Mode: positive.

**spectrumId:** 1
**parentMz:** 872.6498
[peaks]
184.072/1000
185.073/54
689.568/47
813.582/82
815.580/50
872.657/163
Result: Tentative composition C52H91NO7P+. A better scan would help confirm this. Estimated probability 0.72. RT = 542 s

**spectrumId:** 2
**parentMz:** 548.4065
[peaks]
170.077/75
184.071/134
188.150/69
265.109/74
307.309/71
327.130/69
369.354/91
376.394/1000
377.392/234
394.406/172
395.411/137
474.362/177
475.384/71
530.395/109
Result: Tentative composition C29H59NO6P+. Estimated probability 0.57. RT = 564 s.
Annotated peaks: 376.394 C26H50N+ | 530.395 C29H57NO5P+ (loss of H2O)

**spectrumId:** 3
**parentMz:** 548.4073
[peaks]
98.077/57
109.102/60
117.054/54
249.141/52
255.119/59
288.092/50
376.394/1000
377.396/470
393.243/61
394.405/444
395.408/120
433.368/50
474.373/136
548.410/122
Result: Likely the lipid LPE O-24:2 (C29H58NO6P, [M+H]+). Estimated probability 0.78. RT = 565 s.
Annotated peaks: 117.054 C5H9O3+ | 376.394 C26H50N+ | 394.405 C26H52NO+ | 433.368 C28H49O3+ | 548.410 precursor

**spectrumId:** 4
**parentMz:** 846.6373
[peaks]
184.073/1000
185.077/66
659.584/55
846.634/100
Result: Tentatively the lipid PC O-42:7 (C50H88NO7P, [M+H]+). A better scan would help confirm this. Estimated probability 0.63. RT = 534 s

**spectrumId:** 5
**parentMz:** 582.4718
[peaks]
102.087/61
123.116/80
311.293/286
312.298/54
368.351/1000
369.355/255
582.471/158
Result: Tentative composition C34H64NO6+. A better scan would help confirm this. Estimated probability 0.79. RT = 574 s.
Annotated peaks: 123.116 C9H15+ | 311.293 C20H39O2+ | 368.351 C23H46NO2+ | 582.471 precursor

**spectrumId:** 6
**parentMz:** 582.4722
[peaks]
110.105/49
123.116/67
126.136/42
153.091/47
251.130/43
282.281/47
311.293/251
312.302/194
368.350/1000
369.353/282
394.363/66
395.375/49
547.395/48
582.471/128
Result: Tentative composition C34H64NO6+. A better scan would help confirm this. Estimated probability 0.70. RT = 570 s.
Annotated peaks: 123.116 C9H15+ | 153.091 C9H13O2+ | 311.293 C20H39O2+ | 368.350 C23H46NO2+ | 582.471 precursor

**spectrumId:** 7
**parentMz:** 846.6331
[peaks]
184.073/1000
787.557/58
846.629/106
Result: Tentatively the lipid PC O-42:7 (C50H88NO7P, [M+H]+). A better scan would help confirm this. Estimated probability 0.67. RT = 539 s.
Annotated peaks: 787.557 C47H80O7P+ (loss of C3H9N) | 846.629 precursor

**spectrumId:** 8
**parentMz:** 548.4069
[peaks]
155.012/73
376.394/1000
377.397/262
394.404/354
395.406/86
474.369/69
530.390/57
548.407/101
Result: Likely the lipid LPE O-24:2 (C29H58NO6P, [M+H]+). Estimated probability 0.82. RT = 569 s.
Annotated peaks: 376.394 C26H50N+ | 394.404 C26H52NO+ | 474.369 C26H53NO4P+ (loss of C3H6O2) | 548.407 precursor

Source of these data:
Sample origin: Homo sapiens
Mass spectrometer: maXis
This injection: material: sputum; method: Bruker maXis Impact II, C18 reversed-phase LC-MS/MS; extract: ethyl acetate and methanol; clinical group: cystic fibrosis
Data set: Longitudinal CF Sputum Samples
